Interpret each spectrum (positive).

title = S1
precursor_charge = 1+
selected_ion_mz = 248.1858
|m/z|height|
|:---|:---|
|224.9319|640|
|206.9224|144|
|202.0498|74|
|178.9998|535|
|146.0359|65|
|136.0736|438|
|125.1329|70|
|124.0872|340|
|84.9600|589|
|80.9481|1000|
Tentative composition C12H26NO4+. A better scan would help confirm this. Some main peaks are unassigned, so the spectrum may be mixed. It comes off at 66 s.

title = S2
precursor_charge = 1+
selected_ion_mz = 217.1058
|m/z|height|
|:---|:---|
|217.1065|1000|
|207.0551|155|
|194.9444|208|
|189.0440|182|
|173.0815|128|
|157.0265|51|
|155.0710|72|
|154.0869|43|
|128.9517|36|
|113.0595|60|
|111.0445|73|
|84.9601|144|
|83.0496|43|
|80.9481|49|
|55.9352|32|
Tentative composition C10H17O5+. A better scan would help confirm this. It comes off at 52 s.

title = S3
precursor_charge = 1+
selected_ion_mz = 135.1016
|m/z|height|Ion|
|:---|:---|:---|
|120.0258|29||
|117.9905|72||
|116.0024|27||
|107.0857|222||
|107.0495|24||
|106.0282|33||
|105.0700|64||
|97.9913|91||
|97.0231|22||
|91.0544|86||
|90.9474|25||
|89.0598|130|C4H9O2+|
|84.9599|91||
|79.0545|22||
|76.9283|559||
|74.9313|58||
|73.0651|1000|C4H9O+|
|59.0496|824|C3H7O+|
|57.0704|23||
|56.9653|231||
|55.9350|61||
|55.0548|138|C4H7+|
[M+H]+ of C6H14O3; best candidate, uncertain: 2-(2-Ethoxyethoxy)ethanol, CCOCCOCCO. Estimated probability 0.59. It comes off at 51 s.
Possible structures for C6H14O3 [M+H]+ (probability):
- 2-(2-Ethoxyethoxy)ethanol, CCOCCOCCO: 0.59
- 2-(1-ethoxyethoxy)ethanol, CCOC(C)OCCO: 0.04
- something else: 0.37

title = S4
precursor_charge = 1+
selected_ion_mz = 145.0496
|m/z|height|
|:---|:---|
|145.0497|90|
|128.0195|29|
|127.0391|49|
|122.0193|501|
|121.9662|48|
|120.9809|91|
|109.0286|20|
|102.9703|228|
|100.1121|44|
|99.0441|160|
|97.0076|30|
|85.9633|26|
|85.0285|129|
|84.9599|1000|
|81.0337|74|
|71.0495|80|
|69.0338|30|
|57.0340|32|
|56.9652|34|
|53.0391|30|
Tentative composition C6H9O4+. Some main peaks are unassigned, so the spectrum may be mixed. It comes off at 61 s.

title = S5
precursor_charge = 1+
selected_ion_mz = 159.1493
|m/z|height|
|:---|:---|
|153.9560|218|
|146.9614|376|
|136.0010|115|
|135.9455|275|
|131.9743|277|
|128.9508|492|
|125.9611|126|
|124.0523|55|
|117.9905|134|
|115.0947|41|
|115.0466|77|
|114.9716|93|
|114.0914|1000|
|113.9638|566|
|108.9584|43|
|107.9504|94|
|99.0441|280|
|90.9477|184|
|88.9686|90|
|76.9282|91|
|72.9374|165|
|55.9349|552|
Reads as inorganic or metal-containing ion. Estimated probability 0.80. It comes off at 59 s.

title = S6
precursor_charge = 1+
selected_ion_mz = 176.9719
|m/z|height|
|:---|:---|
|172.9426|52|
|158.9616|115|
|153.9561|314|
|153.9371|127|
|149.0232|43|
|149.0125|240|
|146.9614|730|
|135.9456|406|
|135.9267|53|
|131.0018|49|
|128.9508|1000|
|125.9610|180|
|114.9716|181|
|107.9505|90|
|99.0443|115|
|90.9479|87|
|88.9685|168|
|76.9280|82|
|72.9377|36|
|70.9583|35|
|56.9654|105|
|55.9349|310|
Reads as inorganic or metal-containing ion. Estimated probability 0.80. It comes off at 52 s.

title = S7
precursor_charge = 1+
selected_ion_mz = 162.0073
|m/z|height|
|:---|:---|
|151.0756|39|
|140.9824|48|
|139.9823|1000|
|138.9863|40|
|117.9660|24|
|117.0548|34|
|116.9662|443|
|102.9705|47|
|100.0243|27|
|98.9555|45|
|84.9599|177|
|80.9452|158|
Reads as inorganic or metal-containing ion. Estimated probability 0.80. It comes off at 56 s.

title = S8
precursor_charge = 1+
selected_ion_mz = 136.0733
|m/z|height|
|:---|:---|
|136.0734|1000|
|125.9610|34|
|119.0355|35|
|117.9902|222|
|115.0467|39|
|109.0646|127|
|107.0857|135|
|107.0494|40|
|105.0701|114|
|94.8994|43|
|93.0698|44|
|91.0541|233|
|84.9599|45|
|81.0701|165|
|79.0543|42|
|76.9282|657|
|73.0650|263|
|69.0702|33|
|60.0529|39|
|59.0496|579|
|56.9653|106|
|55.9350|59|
Composition C6H11NNaO+; not identified further. This ion alone may not settle the call. It comes off at 54 s.

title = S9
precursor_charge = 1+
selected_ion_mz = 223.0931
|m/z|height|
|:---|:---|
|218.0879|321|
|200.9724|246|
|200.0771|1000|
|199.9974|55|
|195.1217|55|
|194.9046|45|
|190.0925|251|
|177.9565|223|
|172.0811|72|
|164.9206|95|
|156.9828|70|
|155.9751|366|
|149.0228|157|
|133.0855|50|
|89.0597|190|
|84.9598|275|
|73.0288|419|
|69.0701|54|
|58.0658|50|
Tentative composition C10H16NaO4+. This ion alone may not settle the call. Some main peaks are unassigned, so the spectrum may be mixed. It comes off at 58 s.

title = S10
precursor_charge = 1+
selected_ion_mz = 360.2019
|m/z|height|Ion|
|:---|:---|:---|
|360.2020|1000|C17H30NO7+ precursor|
|261.1158|49||
|260.1127|579|C11H18NO6+|
|220.0815|166|C8H14NO6+|
|203.0549|145|C8H11O6+|
|123.1168|212|C9H15+|
|102.0914|805|C5H12NO+|
|99.0441|26||
|85.0649|64|C5H9O+|
|84.0808|58|C5H10N+|
|81.0700|57|C6H9+|
|80.9480|30||
|62.0604|53|C2H8NO+|
Ion C17H30NO7+, likely [M+H]+ of C17H29NO7; structure open. A better scan would help confirm this. Estimated probability 0.82. It comes off at 54 s.
Possible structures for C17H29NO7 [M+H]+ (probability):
- CC1(C)CC(OC(=O)CC(CC(=O)O)C(=O)O)CC(C)(C)N1CCO (in silico): 0.11
- something else: 0.89

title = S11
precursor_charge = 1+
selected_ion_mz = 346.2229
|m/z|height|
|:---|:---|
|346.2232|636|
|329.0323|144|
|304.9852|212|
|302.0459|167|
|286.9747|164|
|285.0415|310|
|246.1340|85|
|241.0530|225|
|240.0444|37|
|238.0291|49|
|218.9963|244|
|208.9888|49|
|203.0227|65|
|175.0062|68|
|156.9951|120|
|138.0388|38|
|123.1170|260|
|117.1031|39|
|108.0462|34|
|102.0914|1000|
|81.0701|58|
Tentative composition C17H32NO6+. It comes off at 50 s.

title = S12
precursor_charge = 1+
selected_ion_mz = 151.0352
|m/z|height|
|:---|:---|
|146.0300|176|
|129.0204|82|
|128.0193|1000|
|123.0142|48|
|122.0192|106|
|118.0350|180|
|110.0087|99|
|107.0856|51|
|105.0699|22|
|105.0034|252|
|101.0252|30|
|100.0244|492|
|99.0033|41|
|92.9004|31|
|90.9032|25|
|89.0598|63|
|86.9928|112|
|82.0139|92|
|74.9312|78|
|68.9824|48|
Probably not a sample metabolite as such: magnesium adduct ion, MgC5H7N2O2+. Estimated probability 0.79. It comes off at 54 s.

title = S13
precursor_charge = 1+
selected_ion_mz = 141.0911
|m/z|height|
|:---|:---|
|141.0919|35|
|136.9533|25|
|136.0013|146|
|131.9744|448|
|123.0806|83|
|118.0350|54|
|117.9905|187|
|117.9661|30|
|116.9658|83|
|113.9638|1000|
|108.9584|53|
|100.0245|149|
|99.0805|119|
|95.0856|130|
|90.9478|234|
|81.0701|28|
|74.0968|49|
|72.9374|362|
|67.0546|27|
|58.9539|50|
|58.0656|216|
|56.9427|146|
Ion C8H13O2+, likely [M+H]+ of C8H12O2; structure open. Some main peaks are unassigned, so the spectrum may be mixed. It comes off at 51 s.

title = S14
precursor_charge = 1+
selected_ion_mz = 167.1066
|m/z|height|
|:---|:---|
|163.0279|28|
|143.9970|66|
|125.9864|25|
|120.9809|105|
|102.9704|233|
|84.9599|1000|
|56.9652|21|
Tentative composition C10H15O2+. Some main peaks are unassigned, so the spectrum may be mixed. It comes off at 63 s.

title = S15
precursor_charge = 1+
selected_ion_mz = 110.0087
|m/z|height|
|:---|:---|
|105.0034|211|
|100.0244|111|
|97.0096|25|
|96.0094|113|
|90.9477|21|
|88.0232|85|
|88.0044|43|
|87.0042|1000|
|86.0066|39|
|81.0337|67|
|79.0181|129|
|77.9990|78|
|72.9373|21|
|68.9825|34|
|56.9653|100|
Probably not a sample metabolite as such: magnesium adduct ion, MgC3H4NO2+. Estimated probability 0.94. It comes off at 57 s.

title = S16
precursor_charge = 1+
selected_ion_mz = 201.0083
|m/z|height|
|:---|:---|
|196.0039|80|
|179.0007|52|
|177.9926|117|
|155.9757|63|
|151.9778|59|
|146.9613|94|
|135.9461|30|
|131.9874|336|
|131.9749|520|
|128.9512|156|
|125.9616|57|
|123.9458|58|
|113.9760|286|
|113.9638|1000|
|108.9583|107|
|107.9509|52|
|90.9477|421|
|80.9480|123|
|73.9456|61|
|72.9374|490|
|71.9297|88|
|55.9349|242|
Reads as inorganic or metal-containing ion. Estimated probability 0.80. It comes off at 64 s.

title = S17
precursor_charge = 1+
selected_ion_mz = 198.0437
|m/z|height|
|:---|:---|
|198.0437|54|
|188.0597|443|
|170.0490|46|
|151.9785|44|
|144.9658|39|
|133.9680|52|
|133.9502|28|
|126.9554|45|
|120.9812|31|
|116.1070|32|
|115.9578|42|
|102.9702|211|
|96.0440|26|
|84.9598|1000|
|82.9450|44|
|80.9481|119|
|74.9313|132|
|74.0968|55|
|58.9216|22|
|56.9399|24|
Probably not a sample metabolite as such: calcium adduct ion, CaC7H12NO3+. Estimated probability 0.64. It comes off at 56 s.

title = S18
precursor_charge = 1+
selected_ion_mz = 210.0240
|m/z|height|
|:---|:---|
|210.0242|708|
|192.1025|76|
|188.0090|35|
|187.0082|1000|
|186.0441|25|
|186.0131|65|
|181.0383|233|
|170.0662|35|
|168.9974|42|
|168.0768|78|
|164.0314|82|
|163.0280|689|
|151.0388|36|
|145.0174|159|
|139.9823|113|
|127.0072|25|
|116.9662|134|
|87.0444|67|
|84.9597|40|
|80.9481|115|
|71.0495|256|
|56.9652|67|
No formula scored well. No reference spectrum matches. It comes off at 65 s.

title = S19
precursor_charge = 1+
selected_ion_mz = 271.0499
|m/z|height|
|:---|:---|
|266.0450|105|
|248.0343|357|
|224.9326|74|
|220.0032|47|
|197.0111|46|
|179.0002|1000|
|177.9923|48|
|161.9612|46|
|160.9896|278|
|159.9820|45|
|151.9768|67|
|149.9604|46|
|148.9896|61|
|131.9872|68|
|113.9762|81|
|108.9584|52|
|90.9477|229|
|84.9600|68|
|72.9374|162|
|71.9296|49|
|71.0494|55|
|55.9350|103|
Probably not a sample metabolite as such: iron adduct ion, FeC10H17NO4+. Estimated probability 0.86. It comes off at 65 s.

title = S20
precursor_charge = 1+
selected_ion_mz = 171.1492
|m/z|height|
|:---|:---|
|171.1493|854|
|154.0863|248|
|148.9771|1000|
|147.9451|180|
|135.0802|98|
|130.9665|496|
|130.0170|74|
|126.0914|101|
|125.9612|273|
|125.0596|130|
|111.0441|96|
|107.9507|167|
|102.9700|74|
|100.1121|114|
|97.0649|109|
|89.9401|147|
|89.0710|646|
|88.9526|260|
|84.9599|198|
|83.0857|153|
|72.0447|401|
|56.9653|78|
Tentative composition C9H19N2O+. Some main peaks are unassigned, so the spectrum may be mixed. It comes off at 54 s.

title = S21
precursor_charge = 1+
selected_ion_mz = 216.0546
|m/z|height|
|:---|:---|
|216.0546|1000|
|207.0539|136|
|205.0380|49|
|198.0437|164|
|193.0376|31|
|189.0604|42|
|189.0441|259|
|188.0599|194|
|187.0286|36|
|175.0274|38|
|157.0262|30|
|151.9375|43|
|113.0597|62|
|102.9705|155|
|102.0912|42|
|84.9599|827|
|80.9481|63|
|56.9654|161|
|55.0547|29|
Probably not a sample metabolite as such: calcium adduct ion, CaC7H14NO4+. Estimated probability 0.60. It comes off at 55 s.

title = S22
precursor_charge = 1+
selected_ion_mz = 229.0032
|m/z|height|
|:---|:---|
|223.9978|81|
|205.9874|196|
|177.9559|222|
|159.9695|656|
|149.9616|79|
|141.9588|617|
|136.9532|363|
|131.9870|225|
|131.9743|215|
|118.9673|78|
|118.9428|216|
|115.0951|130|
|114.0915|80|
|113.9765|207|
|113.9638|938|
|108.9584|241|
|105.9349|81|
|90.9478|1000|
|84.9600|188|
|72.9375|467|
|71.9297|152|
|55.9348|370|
Reads as inorganic or metal-containing ion. Estimated probability 0.80. It comes off at 66 s.

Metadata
Source given for the study: environmental samples
Instrument: Q Exactive
Preparation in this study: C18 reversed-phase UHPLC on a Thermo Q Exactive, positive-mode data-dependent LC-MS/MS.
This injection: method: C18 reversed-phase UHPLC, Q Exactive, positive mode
Data set: EMP 500 Metabolomics
